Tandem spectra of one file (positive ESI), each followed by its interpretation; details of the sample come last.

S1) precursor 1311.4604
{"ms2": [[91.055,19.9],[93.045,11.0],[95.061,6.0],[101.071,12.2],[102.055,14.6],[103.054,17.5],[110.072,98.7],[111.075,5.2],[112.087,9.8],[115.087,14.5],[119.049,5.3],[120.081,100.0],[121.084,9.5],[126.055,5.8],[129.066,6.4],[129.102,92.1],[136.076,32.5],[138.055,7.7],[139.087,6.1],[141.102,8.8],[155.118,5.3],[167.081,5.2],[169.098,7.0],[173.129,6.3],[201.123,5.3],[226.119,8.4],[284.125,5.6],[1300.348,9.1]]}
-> Small ions: 169.098 C8H13N2O2+, 129.066 C5H9N2O2+, 120.081 C8H10N+, 115.087 C5H11N2O+, 112.087 C5H10N3+, 110.072 C5H8N3+, 103.054 C8H7+, 102.055 C4H8NO2+, 101.071 C4H9N2O+, 95.061 C5H7N2+, 93.045 C5H5N2+, 91.055 C7H7+. Commonly read as 120.081 (phenylalanine immonium), 110.072 (histidine immonium), 91.055 (benzyl or tropylium), though other structures fit. No confident formula. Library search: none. Retention 364 s.

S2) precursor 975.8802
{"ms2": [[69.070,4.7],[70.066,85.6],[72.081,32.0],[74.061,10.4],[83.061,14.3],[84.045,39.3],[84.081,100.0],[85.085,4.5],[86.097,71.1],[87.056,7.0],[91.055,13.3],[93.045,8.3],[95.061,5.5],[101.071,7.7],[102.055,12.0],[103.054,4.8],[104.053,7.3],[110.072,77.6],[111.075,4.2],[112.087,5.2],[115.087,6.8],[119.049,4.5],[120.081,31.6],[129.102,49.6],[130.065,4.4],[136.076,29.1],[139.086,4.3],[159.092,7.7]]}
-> Small ions: 159.092 C10H11N2+, 120.081 C8H10N+, 115.087 C5H11N2O+, 112.087 C5H10N3+, 110.072 C5H8N3+, 102.055 C4H8NO2+, 101.071 C4H9N2O+, 95.061 C5H7N2+, 93.045 C5H5N2+, 91.055 C7H7+, 87.056 C3H7N2O+, 86.097 C5H12N+, 84.081 C5H10N+, 84.045 C4H6NO+, 83.061 C4H7N2+, 74.061 C3H8NO+, 72.081 C4H10N+, 70.066 C4H8N+. Commonly read as 120.081 (phenylalanine immonium), 110.072 (histidine immonium), 86.097 (leucine or isoleucine immonium), though other structures fit. No confident formula. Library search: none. Retention 361 s.

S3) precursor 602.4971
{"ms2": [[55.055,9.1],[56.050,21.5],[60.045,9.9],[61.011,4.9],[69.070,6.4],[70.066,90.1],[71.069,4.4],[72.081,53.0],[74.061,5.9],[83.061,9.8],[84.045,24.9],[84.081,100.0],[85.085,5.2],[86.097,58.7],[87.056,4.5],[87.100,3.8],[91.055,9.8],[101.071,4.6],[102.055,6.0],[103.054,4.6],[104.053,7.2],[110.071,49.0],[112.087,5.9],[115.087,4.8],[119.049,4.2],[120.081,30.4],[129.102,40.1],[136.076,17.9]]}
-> Small ions: 120.081 C8H10N+, 110.071 C5H8N3+, 102.055 C4H8NO2+, 91.055 C7H7+, 86.097 C5H12N+, 84.081 C5H10N+, 84.045 C4H6NO+, 83.061 C4H7N2+, 74.061 C3H8NO+, 72.081 C4H10N+, 70.066 C4H8N+, 69.070 C5H9+, 60.045 C2H6NO+, 56.050 C3H6N+, 55.055 C4H7+. Commonly read as 120.081 (phenylalanine immonium), 110.071 (histidine immonium), 86.097 (leucine or isoleucine immonium), though other structures fit. No confident formula. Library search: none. Retention 361 s.

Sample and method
Sample origin: Golden Syrian hamster
Acquired on: Q Exactive Plus
Material: spleen
Treatment: antibiotics
Health: infected with Leishmania donovani
Method: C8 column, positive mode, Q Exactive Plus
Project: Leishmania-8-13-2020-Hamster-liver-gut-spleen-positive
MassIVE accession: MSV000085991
